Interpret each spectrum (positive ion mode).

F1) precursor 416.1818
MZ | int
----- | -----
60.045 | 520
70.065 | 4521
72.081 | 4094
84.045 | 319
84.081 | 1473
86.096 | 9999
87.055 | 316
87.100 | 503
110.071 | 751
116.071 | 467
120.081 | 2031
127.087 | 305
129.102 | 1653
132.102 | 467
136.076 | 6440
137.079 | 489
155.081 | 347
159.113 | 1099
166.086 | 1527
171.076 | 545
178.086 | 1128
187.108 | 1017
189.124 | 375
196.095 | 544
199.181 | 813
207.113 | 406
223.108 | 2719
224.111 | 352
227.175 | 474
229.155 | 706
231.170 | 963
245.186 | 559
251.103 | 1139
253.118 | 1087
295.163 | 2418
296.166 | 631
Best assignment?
[M+H]+ of C21H25N3O6; a weak lead is Tyr-Ser-Phe, NC(Cc1ccc(O)cc1)C(=O)NC(CO)C(=O)NC(Cc1ccccc1)C(=O)O or something close to it. It comes off at 154 s.
Peak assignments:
- 60.045 C2H6NO+
- 70.065 C4H8N+
- 72.081 C4H10N+
- 84.081 C5H10N+
- 86.096 C5H12N+
- 110.071 C5H8N3+
- 116.071 C5H10NO2+
- 120.081 C8H10N+
- 129.102 C6H13N2O+
- 132.102 C6H14NO2+
- 136.076 C8H10NO+
- 159.113 C7H15N2O2+
- 166.086 C9H12NO2+
- 171.076 C7H11N2O3+
- 178.086 C10H12NO2+
- 187.108 C8H15N2O3+
- 207.113 C11H15N2O2+
- 223.108 C11H15N2O3+ (loss of C10H11NO3)
- 229.155 C11H21N2O3+ (loss of C10H5NO3)
- 251.103 C12H15N2O4+ (loss of C9H11NO2)
- 253.118 C12H17N2O4+ (loss of C9H9NO2)
Candidates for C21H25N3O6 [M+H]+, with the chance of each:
- 0.23 Tyr-Ser-Phe, NC(Cc1ccc(O)cc1)C(=O)NC(CO)C(=O)NC(Cc1ccccc1)C(=O)O
- 0.05 Ser-Tyr-Phe, NC(CO)C(=O)NC(Cc1ccc(O)cc1)C(=O)NC(Cc1ccccc1)C(=O)O
- 0.72 other

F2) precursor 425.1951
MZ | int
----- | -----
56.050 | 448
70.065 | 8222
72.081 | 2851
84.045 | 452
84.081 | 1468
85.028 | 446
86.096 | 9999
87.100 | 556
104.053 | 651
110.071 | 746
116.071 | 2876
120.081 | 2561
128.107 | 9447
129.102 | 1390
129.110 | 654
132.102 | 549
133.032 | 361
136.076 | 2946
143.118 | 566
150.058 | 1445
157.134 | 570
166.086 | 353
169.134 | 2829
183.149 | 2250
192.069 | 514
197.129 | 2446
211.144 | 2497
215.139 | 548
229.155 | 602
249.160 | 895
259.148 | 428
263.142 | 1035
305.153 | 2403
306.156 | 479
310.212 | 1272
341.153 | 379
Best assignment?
Ion C17H33N2O8S+, likely [M+H]+ of C17H32N2O8S; structure open. It comes off at 154 s.
Peak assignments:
- 56.050 C3H6N+
- 70.065 C4H8N+
- 72.081 C4H10N+
- 84.045 C4H6NO+
- 84.081 C5H10N+
- 85.028 C4H5O2+
- 86.096 C5H12N+
- 104.053 C4H10NS+
- 116.071 C5H10NO2+
- 120.081 C8H10N+
- 128.107 C7H14NO+
- 129.102 C6H13N2O+
- 132.102 C6H14NO2+
- 136.076 C8H10NO+
- 143.118 C7H15N2O+
- 150.058 C5H12NO2S+
- 157.134 C8H17N2O+
- 169.134 C9H17N2O+
- 183.149 C10H19N2O+
- 192.069 C7H14NO3S+
- 197.129 C10H17N2O2+
- 211.144 C11H19N2O2+
- 215.139 C10H19N2O3+
- 229.155 C11H21N2O3+ (loss of C6H12O5S)
- 249.160 C14H21N2O2+ (loss of C3H12O6S)
- 259.148 C12H23N2O2S+ (loss of C5H10O6)
- 263.142 C11H23N2O3S+ (loss of C6H10O5)
- 305.153 C13H25N2O4S+ (loss of C4H8O4)

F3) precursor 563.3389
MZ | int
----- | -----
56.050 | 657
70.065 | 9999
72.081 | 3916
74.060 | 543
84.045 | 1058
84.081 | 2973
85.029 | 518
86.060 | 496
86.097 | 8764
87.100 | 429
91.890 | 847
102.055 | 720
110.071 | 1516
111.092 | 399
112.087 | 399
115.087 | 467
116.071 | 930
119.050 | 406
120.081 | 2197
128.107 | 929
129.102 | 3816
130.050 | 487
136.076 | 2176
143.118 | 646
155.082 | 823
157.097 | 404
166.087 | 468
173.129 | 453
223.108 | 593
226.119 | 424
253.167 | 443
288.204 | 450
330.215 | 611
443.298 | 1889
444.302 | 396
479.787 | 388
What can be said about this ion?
Fragments with one fitting formula: 155.082 C7H11N2O2+, 143.118 C7H15N2O+, 136.076 C8H10NO+, 129.102 C6H13N2O+, 128.107 C7H14NO+, 120.081 C8H10N+, 116.071 C5H10NO2+, 110.071 C5H8N3+, 102.055 C4H8NO2+, 86.097 C5H12N+, 85.029 C4H5O2+, 84.081 C5H10N+, 84.045 C4H6NO+, 74.060 C3H8NO+, 72.081 C4H10N+, 70.065 C4H8N+, 56.050 C3H6N+. Tentative formulas, best first: C24H47N6O9+ (97% of fragment height). It comes off at 155 s.

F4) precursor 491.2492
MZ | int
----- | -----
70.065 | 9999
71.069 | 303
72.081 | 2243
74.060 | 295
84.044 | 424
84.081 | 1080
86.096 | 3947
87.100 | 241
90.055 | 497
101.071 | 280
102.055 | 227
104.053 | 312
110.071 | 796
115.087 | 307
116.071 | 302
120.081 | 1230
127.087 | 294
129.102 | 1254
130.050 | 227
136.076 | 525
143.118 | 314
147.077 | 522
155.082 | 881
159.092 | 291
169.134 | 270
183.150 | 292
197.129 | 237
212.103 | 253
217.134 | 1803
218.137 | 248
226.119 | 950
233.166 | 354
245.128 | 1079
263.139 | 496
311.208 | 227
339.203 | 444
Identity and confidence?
Best ion formula, uncertain: C24H35N4O7+. It comes off at 156 s.
Peak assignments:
- 70.065 C4H8N+
- 72.081 C4H10N+
- 84.044 C4H6NO+
- 84.081 C5H10N+
- 86.096 C5H12N+
- 90.055 C3H8NO2+
- 110.071 C5H8N3+
- 120.081 C8H10N+
- 129.102 C6H13N2O+
- 136.076 C8H10NO+
- 147.077 C5H11N2O3+
- 155.082 C7H11N2O2+
- 217.134 C13H17N2O+
- 226.119 C10H16N3O3+
- 245.128 C14H17N2O2+
- 263.139 C14H19N2O3+
- 339.203 C16H27N4O4+ (loss of C8H8O3)

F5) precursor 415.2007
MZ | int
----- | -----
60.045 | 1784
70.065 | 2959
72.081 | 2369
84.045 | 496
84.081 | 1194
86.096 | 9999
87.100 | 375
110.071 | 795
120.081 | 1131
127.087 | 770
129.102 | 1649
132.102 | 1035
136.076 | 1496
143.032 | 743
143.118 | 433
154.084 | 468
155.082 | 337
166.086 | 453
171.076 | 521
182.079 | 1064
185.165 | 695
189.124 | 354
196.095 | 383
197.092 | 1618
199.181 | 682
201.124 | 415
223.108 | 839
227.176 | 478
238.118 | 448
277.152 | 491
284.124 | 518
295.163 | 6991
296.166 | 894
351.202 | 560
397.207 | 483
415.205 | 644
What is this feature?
Fragments with one fitting formula: 171.076 C7H11N2O3+, 136.076 C8H10NO+, 132.102 C6H14NO2+, 129.102 C6H13N2O+, 127.087 C6H11N2O+, 120.081 C8H10N+, 110.071 C5H8N3+, 86.096 C5H12N+, 84.081 C5H10N+, 72.081 C4H10N+, 70.065 C4H8N+, 60.045 C2H6NO+. It comes off at 156 s.

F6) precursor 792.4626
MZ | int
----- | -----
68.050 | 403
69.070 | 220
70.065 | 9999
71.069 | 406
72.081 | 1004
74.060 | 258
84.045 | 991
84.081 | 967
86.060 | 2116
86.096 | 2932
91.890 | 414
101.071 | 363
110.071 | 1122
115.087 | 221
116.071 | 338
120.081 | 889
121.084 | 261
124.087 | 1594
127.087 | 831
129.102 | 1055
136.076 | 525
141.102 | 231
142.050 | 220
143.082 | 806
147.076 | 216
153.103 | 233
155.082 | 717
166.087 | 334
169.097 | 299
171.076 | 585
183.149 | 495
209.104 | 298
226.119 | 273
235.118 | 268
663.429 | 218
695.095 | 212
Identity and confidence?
Ion C37H62N9O10+, likely [M+NH4]+ of C37H58N8O10; structure open. It comes off at 157 s.
Peak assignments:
- 68.050 C4H6N+
- 70.065 C4H8N+
- 72.081 C4H10N+
- 84.045 C4H6NO+
- 84.081 C5H10N+
- 86.060 C4H8NO+
- 86.096 C5H12N+
- 110.071 C5H8N3+
- 120.081 C8H10N+
- 124.087 C6H10N3+
- 127.087 C6H11N2O+
- 129.102 C6H13N2O+
- 136.076 C8H10NO+
- 143.082 C6H11N2O2+
- 155.082 C7H11N2O2+
- 171.076 C7H11N2O3+
- 183.149 C10H19N2O+

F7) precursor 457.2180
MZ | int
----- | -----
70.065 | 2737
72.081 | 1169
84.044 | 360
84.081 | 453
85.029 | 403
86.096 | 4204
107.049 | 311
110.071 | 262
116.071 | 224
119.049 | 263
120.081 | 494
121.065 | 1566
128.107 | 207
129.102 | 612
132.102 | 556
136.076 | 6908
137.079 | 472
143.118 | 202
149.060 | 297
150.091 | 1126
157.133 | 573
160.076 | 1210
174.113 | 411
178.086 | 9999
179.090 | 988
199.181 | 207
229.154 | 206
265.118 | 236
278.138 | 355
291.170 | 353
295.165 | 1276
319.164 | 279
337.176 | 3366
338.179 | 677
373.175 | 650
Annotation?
Ion C21H33N2O9+, likely [M+H]+ of C21H32N2O9; structure open. It comes off at 157 s.
Peak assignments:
- 70.065 C4H8N+
- 72.081 C4H10N+
- 84.081 C5H10N+
- 85.029 C4H5O2+
- 86.096 C5H12N+
- 120.081 C8H10N+
- 121.065 C8H9O+
- 129.102 C6H13N2O+
- 132.102 C6H14NO2+
- 136.076 C8H10NO+
- 150.091 C9H12NO+
- 157.133 C8H17N2O+
- 160.076 C10H10NO+
- 174.113 C8H16NO3+
- 178.086 C10H12NO2+
- 295.165 C15H23N2O4+ (loss of C6H10O5)
- 337.176 C17H25N2O5+ (loss of C4H8O4)
- 373.175 C20H25N2O5+ (loss of CH8O4)

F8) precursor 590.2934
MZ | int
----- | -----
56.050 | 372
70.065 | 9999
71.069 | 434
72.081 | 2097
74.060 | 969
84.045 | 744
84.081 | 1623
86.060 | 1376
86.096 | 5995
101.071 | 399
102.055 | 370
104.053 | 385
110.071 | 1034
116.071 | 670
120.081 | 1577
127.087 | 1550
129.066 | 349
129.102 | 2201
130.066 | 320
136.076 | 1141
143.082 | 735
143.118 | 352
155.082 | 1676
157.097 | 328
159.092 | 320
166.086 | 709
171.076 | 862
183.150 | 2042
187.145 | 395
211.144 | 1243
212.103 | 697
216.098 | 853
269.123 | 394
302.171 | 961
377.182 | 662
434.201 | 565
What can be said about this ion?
Best ion formula, uncertain: C27H40N7O8+. It comes off at 158 s.
Peak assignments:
- 70.065 C4H8N+
- 72.081 C4H10N+
- 74.060 C3H8NO+
- 84.045 C4H6NO+
- 84.081 C5H10N+
- 86.060 C4H8NO+
- 86.096 C5H12N+
- 110.071 C5H8N3+
- 116.071 C5H10NO2+
- 120.081 C8H10N+
- 127.087 C6H11N2O+
- 129.102 C6H13N2O+
- 136.076 C8H10NO+
- 143.082 C6H11N2O2+
- 155.082 C7H11N2O2+
- 166.086 C9H12NO2+
- 171.076 C7H11N2O3+
- 183.150 C10H19N2O+
- 211.144 C11H19N2O2+
- 212.103 C9H14N3O3+
- 216.098 C8H14N3O4+
- 302.171 C13H24N3O5+
- 377.182 C18H25N4O5+

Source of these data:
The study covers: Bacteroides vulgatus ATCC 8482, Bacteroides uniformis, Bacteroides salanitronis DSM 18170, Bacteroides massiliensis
Mass spectrometer: Q Exactive
Preparation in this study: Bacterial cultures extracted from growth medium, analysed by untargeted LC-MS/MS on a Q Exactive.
Sample: material: bacterial culture; treatment: no bile acids (control); time: 0 h; strain: G000012845 | Parabacteroides distasonis CL03T12C09
Data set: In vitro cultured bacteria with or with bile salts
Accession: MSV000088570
